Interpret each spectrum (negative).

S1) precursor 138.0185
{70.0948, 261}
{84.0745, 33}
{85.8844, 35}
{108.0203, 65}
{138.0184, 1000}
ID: Likely inorganic or metal-containing ion. A better scan would help confirm this. tR 492 s. Energy setting: 21.5.

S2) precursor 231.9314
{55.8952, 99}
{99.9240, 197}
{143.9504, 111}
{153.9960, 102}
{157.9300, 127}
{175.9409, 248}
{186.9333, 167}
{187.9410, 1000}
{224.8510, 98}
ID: Likely inorganic or metal-containing ion. tR 492 s. Energy setting: 21.5.

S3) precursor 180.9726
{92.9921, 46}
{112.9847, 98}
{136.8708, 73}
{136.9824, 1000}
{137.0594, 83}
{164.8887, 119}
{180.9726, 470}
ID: Likely inorganic or metal-containing ion. tR 493 s. Energy setting: 21.5.

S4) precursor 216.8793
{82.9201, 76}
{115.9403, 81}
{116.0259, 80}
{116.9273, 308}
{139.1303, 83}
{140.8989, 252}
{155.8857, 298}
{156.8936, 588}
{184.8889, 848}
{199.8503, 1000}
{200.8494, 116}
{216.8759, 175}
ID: Likely inorganic or metal-containing ion. The spectrum may be mixed. tR 493 s. Energy setting: 21.5.

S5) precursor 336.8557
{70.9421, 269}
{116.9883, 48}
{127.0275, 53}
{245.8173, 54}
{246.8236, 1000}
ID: Likely inorganic or metal-containing ion. A better scan would help confirm this. tR 493 s. Energy setting: 21.5.

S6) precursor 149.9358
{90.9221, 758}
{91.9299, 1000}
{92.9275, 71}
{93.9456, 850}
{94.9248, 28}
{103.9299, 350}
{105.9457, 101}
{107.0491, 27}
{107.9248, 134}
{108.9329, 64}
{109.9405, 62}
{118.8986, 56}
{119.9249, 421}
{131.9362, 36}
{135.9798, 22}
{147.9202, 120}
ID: Likely inorganic or metal-containing ion. tR 493 s. Energy setting: 21.5.

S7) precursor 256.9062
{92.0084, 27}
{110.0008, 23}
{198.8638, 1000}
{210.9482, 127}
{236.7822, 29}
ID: Likely inorganic or metal-containing ion. A better scan would help confirm this. tR 494 s. Energy setting: 21.5.

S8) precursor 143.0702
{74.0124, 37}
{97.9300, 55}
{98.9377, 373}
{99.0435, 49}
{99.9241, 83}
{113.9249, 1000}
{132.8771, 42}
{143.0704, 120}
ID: Likely inorganic or metal-containing ion. The spectrum may be mixed. tR 494 s. Energy setting: 21.5.

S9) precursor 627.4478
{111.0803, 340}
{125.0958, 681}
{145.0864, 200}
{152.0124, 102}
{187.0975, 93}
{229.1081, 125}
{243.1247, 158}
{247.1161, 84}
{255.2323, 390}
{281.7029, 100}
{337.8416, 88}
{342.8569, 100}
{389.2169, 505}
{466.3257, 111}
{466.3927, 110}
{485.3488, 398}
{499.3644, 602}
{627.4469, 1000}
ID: Ion formula probably C35H63O9-. tR 494 s. Energy setting: 21.5.
Peaks: 145.0864 C7H13O3-; 187.0975 C9H15O4-; 229.1081 C11H17O5-; 255.2323 C16H31O2-; 389.2169 C19H33O8-; 485.3488 C27H49O7-; 499.3644 C28H51O7-; 627.4469 C35H63O9- (precursor)

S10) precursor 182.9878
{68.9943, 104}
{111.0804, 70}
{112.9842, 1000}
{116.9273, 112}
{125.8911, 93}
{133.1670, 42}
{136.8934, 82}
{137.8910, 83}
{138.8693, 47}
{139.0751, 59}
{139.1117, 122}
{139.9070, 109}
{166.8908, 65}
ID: Likely inorganic or metal-containing ion. A better scan would help confirm this. tR 494 s. Energy setting: 21.5.

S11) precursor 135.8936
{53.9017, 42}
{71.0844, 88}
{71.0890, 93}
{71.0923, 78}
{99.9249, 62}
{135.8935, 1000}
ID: Likely inorganic or metal-containing ion. A better scan would help confirm this. tR 495 s. Energy setting: 21.5.

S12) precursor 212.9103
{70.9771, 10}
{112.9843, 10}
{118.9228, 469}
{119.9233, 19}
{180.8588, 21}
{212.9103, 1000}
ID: Likely inorganic or metal-containing ion. tR 495 s. Energy setting: 21.5.

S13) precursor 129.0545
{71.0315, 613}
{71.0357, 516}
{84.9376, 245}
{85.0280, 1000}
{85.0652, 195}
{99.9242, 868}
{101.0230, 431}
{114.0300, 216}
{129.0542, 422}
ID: Losses from the precursor: C2H4 to 101.0230. No confident formula. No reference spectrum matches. The spectrum may be mixed. tR 496 s. Energy setting: 21.5.

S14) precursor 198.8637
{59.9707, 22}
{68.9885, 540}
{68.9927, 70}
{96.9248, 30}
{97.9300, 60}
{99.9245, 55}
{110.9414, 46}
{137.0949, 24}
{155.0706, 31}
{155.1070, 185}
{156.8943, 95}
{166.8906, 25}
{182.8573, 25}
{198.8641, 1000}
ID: Likely inorganic or metal-containing ion. A better scan would help confirm this. The spectrum may be mixed. tR 496 s. Energy setting: 21.5.

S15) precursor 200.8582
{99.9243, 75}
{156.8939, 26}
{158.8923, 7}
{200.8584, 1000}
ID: Likely inorganic or metal-containing ion. tR 497 s. Energy setting: 21.5.

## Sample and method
Organism or sample type: Solanum lycopersicum
MS platform: Thermo Q Exactive Plus Orbitrap
Strain: Moneymaker
Method: C30 reversed phase, negative mode
Material: roots
Extract: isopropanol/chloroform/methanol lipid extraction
Treatment: control (no waterlogging)
Data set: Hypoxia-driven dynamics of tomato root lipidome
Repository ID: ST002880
